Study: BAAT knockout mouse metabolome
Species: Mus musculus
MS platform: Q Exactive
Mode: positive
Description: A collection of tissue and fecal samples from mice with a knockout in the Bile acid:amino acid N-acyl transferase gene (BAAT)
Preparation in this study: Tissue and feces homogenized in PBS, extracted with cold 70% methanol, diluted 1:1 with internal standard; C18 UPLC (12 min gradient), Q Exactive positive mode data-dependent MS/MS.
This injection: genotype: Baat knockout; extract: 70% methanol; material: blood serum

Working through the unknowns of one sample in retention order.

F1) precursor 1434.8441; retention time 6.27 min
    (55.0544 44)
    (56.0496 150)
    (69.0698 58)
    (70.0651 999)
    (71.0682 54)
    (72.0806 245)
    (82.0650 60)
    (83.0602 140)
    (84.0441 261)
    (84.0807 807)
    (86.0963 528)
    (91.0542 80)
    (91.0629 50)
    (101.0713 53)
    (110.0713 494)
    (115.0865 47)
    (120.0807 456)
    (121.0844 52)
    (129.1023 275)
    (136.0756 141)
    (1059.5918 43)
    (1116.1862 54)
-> Fragments with one fitting formula: 136.0756 C8H10NO+, 129.1023 C6H13N2O+, 120.0807 C8H10N+, 110.0713 C5H8N3+, 101.0713 C4H9N2O+, 91.0542 C7H7+, 86.0963 C5H12N+, 84.0807 C5H10N+, 84.0441 C4H6NO+, 83.0602 C4H7N2+, 82.0650 C5H8N+, 72.0806 C4H10N+, 70.0651 C4H8N+, 69.0698 C5H9+, 56.0496 C3H6N+. Possible markers: 120.0807 (phenylalanine immonium), 110.0713 (histidine immonium), 86.0963 (leucine or isoleucine immonium).

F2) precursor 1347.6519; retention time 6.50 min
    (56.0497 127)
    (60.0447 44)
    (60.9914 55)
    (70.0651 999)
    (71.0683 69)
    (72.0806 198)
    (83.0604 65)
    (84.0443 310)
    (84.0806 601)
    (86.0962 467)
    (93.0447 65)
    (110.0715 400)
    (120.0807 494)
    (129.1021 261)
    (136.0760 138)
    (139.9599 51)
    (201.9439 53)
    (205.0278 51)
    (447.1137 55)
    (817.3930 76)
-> Fragments with one fitting formula: 136.0760 C8H10NO+, 129.1021 C6H13N2O+, 120.0807 C8H10N+, 110.0715 C5H8N3+, 93.0447 C5H5N2+, 86.0962 C5H12N+, 84.0806 C5H10N+, 84.0443 C4H6NO+, 83.0604 C4H7N2+, 72.0806 C4H10N+, 70.0651 C4H8N+, 56.0497 C3H6N+. Possible markers: 120.0807 (phenylalanine immonium), 110.0715 (histidine immonium), 86.0962 (leucine or isoleucine immonium).

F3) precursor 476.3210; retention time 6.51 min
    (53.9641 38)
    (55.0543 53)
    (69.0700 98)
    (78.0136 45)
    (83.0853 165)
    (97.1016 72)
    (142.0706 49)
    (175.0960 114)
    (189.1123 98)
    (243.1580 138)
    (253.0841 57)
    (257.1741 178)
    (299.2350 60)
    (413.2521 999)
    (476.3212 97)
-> Candidate ion formulas, none certain: C24H46NO8+ 0.84. Under C24H46NO8+: peaks explained: 413.2521 C22H37O7+, 257.1741 C14H25O4+, 243.1580 C13H23O4+, 189.1123 C9H17O4+, 175.0960 C8H15O4+, 97.1016 C7H13+, 83.0853 C6H11+, 69.0700 C5H9+, 55.0543 C4H7+.

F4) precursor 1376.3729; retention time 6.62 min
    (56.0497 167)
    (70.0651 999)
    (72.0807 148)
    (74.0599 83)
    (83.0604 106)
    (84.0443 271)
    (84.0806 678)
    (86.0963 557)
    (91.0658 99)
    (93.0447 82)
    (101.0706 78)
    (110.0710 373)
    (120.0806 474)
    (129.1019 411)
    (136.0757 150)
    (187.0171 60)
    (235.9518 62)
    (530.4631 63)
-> Fragments with one fitting formula: 136.0757 C8H10NO+, 129.1019 C6H13N2O+, 120.0806 C8H10N+, 110.0710 C5H8N3+, 101.0706 C4H9N2O+, 93.0447 C5H5N2+, 86.0963 C5H12N+, 84.0806 C5H10N+, 84.0443 C4H6NO+, 83.0604 C4H7N2+, 74.0599 C3H8NO+, 72.0807 C4H10N+, 70.0651 C4H8N+, 56.0497 C3H6N+. Possible markers: 120.0806 (phenylalanine immonium), 110.0710 (histidine immonium), 86.0963 (leucine or isoleucine immonium).

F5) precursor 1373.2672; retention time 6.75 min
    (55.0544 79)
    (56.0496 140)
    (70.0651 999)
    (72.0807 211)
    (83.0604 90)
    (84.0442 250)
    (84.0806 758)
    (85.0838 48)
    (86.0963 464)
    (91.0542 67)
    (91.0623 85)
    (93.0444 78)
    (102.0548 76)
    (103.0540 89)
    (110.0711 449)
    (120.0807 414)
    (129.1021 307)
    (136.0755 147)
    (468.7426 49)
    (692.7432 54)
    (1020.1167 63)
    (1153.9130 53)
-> Fragments with one fitting formula: 136.0755 C8H10NO+, 129.1021 C6H13N2O+, 120.0807 C8H10N+, 110.0711 C5H8N3+, 103.0540 C8H7+, 102.0548 C4H8NO2+, 93.0444 C5H5N2+, 91.0542 C7H7+, 86.0963 C5H12N+, 84.0806 C5H10N+, 84.0442 C4H6NO+, 83.0604 C4H7N2+, 72.0807 C4H10N+, 70.0651 C4H8N+, 56.0496 C3H6N+, 55.0544 C4H7+. Possible markers: 120.0807 (phenylalanine immonium), 110.0711 (histidine immonium), 86.0963 (leucine or isoleucine immonium).

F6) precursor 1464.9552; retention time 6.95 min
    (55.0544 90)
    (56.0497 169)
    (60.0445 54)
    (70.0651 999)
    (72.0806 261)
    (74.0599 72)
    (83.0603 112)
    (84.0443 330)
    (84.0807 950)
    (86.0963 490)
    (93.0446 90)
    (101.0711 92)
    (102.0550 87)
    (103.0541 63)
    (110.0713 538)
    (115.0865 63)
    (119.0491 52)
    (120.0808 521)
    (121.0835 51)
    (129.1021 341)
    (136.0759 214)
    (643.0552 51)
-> Fragments with one fitting formula: 136.0759 C8H10NO+, 129.1021 C6H13N2O+, 120.0808 C8H10N+, 115.0865 C5H11N2O+, 110.0713 C5H8N3+, 103.0541 C8H7+, 102.0550 C4H8NO2+, 101.0711 C4H9N2O+, 93.0446 C5H5N2+, 86.0963 C5H12N+, 84.0807 C5H10N+, 84.0443 C4H6NO+, 83.0603 C4H7N2+, 74.0599 C3H8NO+, 72.0806 C4H10N+, 70.0651 C4H8N+, 60.0445 C2H6NO+, 56.0497 C3H6N+, 55.0544 C4H7+. Possible markers: 136.0759 (tyrosine immonium), 120.0808 (phenylalanine immonium), 110.0713 (histidine immonium).

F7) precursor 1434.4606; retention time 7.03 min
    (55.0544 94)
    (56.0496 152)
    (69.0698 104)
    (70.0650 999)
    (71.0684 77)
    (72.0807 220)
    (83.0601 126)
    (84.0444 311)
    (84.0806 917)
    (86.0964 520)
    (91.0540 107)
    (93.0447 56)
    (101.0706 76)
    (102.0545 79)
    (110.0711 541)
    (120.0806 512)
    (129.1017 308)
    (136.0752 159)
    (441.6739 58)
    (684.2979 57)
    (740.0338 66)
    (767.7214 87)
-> Fragments with one fitting formula: 136.0752 C8H10NO+, 129.1017 C6H13N2O+, 120.0806 C8H10N+, 110.0711 C5H8N3+, 102.0545 C4H8NO2+, 101.0706 C4H9N2O+, 93.0447 C5H5N2+, 91.0540 C7H7+, 86.0964 C5H12N+, 84.0806 C5H10N+, 84.0444 C4H6NO+, 83.0601 C4H7N2+, 72.0807 C4H10N+, 70.0650 C4H8N+, 69.0698 C5H9+, 56.0496 C3H6N+, 55.0544 C4H7+. Possible markers: 136.0752 (tyrosine immonium), 120.0806 (phenylalanine immonium), 110.0711 (histidine immonium).

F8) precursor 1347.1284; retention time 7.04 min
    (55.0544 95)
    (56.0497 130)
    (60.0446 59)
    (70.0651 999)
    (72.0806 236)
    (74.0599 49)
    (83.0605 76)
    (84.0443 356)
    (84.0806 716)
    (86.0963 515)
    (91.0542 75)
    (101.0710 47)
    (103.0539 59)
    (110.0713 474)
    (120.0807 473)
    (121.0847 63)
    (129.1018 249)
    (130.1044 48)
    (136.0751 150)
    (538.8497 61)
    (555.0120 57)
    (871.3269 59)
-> Fragments with one fitting formula: 136.0751 C8H10NO+, 129.1018 C6H13N2O+, 120.0807 C8H10N+, 110.0713 C5H8N3+, 103.0539 C8H7+, 91.0542 C7H7+, 86.0963 C5H12N+, 84.0806 C5H10N+, 84.0443 C4H6NO+, 83.0605 C4H7N2+, 72.0806 C4H10N+, 70.0651 C4H8N+, 60.0446 C2H6NO+, 56.0497 C3H6N+, 55.0544 C4H7+. Possible markers: 136.0751 (tyrosine immonium), 120.0807 (phenylalanine immonium), 110.0713 (histidine immonium).

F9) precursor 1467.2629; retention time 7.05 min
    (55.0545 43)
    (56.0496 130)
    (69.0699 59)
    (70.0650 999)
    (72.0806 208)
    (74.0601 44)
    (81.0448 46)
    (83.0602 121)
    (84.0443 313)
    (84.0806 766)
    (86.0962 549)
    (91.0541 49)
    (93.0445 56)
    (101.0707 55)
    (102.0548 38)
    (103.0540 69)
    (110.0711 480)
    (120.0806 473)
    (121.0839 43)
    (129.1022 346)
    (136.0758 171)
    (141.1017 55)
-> Fragments with one fitting formula: 141.1017 C7H13N2O+, 136.0758 C8H10NO+, 129.1022 C6H13N2O+, 120.0806 C8H10N+, 110.0711 C5H8N3+, 103.0540 C8H7+, 101.0707 C4H9N2O+, 93.0445 C5H5N2+, 86.0962 C5H12N+, 84.0806 C5H10N+, 84.0443 C4H6NO+, 83.0602 C4H7N2+, 72.0806 C4H10N+, 70.0650 C4H8N+, 69.0699 C5H9+, 56.0496 C3H6N+. Possible markers: 136.0758 (tyrosine immonium), 120.0806 (phenylalanine immonium), 110.0711 (histidine immonium).

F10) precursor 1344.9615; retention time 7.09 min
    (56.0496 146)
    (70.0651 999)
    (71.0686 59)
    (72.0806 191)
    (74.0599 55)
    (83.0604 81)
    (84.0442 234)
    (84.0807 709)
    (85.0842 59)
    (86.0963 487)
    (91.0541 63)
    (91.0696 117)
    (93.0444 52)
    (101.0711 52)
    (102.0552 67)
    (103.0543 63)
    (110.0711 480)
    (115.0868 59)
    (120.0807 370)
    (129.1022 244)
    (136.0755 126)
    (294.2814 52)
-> Fragments with one fitting formula: 136.0755 C8H10NO+, 129.1022 C6H13N2O+, 120.0807 C8H10N+, 115.0868 C5H11N2O+, 110.0711 C5H8N3+, 103.0543 C8H7+, 102.0552 C4H8NO2+, 101.0711 C4H9N2O+, 93.0444 C5H5N2+, 91.0541 C7H7+, 86.0963 C5H12N+, 84.0807 C5H10N+, 84.0442 C4H6NO+, 83.0604 C4H7N2+, 74.0599 C3H8NO+, 72.0806 C4H10N+, 70.0651 C4H8N+, 56.0496 C3H6N+. Possible markers: 120.0807 (phenylalanine immonium), 110.0711 (histidine immonium), 86.0963 (leucine or isoleucine immonium).

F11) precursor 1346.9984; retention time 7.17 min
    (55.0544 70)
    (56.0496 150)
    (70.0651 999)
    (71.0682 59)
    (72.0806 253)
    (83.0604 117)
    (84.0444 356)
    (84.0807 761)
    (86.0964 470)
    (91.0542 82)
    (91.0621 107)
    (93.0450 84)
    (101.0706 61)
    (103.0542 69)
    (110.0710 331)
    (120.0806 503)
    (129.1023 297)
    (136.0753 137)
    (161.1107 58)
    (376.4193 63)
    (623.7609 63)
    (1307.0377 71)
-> Fragments with one fitting formula: 136.0753 C8H10NO+, 129.1023 C6H13N2O+, 120.0806 C8H10N+, 110.0710 C5H8N3+, 103.0542 C8H7+, 101.0706 C4H9N2O+, 93.0450 C5H5N2+, 91.0542 C7H7+, 86.0964 C5H12N+, 84.0807 C5H10N+, 84.0444 C4H6NO+, 83.0604 C4H7N2+, 72.0806 C4H10N+, 70.0651 C4H8N+, 56.0496 C3H6N+, 55.0544 C4H7+. Possible markers: 120.0806 (phenylalanine immonium), 110.0710 (histidine immonium), 86.0964 (leucine or isoleucine immonium).

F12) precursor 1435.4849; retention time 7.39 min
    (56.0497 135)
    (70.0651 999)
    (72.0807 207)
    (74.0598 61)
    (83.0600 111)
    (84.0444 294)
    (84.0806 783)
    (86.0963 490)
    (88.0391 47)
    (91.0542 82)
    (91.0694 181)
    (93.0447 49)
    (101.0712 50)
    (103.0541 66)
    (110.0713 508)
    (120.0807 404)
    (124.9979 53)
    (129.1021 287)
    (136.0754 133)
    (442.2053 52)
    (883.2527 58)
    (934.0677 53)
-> Fragments with one fitting formula: 136.0754 C8H10NO+, 129.1021 C6H13N2O+, 120.0807 C8H10N+, 110.0713 C5H8N3+, 103.0541 C8H7+, 91.0542 C7H7+, 86.0963 C5H12N+, 84.0806 C5H10N+, 84.0444 C4H6NO+, 83.0600 C4H7N2+, 74.0598 C3H8NO+, 72.0807 C4H10N+, 70.0651 C4H8N+, 56.0497 C3H6N+. Possible markers: 120.0807 (phenylalanine immonium), 110.0713 (histidine immonium), 86.0963 (leucine or isoleucine immonium).

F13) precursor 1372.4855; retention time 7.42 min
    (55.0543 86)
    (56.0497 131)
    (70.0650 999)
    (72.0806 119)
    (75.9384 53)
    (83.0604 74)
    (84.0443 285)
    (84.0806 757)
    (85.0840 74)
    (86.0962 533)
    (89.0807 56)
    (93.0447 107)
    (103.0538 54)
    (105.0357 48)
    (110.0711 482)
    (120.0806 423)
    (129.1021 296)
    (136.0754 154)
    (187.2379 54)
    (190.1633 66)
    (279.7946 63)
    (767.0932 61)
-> Fragments with one fitting formula: 136.0754 C8H10NO+, 129.1021 C6H13N2O+, 120.0806 C8H10N+, 110.0711 C5H8N3+, 103.0538 C8H7+, 93.0447 C5H5N2+, 86.0962 C5H12N+, 84.0806 C5H10N+, 84.0443 C4H6NO+, 83.0604 C4H7N2+, 72.0806 C4H10N+, 70.0650 C4H8N+, 56.0497 C3H6N+, 55.0543 C4H7+. Possible markers: 136.0754 (tyrosine immonium), 120.0806 (phenylalanine immonium), 110.0711 (histidine immonium).

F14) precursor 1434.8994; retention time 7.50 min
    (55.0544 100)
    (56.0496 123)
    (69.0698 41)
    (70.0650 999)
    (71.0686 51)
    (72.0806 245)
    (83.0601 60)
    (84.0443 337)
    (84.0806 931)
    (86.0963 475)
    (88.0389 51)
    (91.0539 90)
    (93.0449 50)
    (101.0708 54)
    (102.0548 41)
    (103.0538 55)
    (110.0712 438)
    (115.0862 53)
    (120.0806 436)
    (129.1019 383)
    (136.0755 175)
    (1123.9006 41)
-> Fragments with one fitting formula: 136.0755 C8H10NO+, 129.1019 C6H13N2O+, 120.0806 C8H10N+, 115.0862 C5H11N2O+, 110.0712 C5H8N3+, 103.0538 C8H7+, 101.0708 C4H9N2O+, 91.0539 C7H7+, 88.0389 C3H6NO2+, 86.0963 C5H12N+, 84.0806 C5H10N+, 84.0443 C4H6NO+, 83.0601 C4H7N2+, 72.0806 C4H10N+, 70.0650 C4H8N+, 56.0496 C3H6N+, 55.0544 C4H7+. Possible markers: 136.0755 (tyrosine immonium), 120.0806 (phenylalanine immonium), 110.0712 (histidine immonium).

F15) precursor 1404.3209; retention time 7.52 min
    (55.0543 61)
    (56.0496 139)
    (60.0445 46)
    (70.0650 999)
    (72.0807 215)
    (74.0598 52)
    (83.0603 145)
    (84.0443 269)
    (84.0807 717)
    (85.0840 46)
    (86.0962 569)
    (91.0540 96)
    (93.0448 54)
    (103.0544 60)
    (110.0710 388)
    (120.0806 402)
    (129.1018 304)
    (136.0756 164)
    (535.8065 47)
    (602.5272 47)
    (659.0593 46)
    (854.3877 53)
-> Fragments with one fitting formula: 136.0756 C8H10NO+, 129.1018 C6H13N2O+, 120.0806 C8H10N+, 110.0710 C5H8N3+, 103.0544 C8H7+, 93.0448 C5H5N2+, 91.0540 C7H7+, 86.0962 C5H12N+, 84.0807 C5H10N+, 84.0443 C4H6NO+, 83.0603 C4H7N2+, 74.0598 C3H8NO+, 72.0807 C4H10N+, 70.0650 C4H8N+, 56.0496 C3H6N+, 55.0543 C4H7+. Possible markers: 136.0756 (tyrosine immonium), 120.0806 (phenylalanine immonium), 110.0710 (histidine immonium).

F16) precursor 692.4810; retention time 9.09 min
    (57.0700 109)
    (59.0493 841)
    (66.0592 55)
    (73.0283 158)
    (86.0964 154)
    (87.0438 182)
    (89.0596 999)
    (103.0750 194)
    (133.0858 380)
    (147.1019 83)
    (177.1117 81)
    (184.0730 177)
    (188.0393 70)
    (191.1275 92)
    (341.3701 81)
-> Ion C32H70NO14+, likely [M+NH4]+ of C32H66O14; structure open.
Peak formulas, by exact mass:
- m/z 191.1275 C9H19O4+
- m/z 188.0393 C3H10NO8+
- m/z 184.0730 C9H12O4+•
- m/z 177.1117 C8H17O4+
- m/z 147.1019 C7H15O3+
- m/z 133.0858 C6H13O3+
- m/z 103.0750 C5H11O2+
- m/z 89.0596 C4H9O2+
- m/z 87.0438 C4H7O2+
- m/z 73.0283 C3H5O2+
- m/z 59.0493 C3H7O+
- m/z 57.0700 C4H9+

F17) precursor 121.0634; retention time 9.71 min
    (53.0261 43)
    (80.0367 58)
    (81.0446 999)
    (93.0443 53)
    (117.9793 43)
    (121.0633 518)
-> Fragments with one fitting formula: 93.0443 C5H5N2+, 81.0446 C4H5N2+.
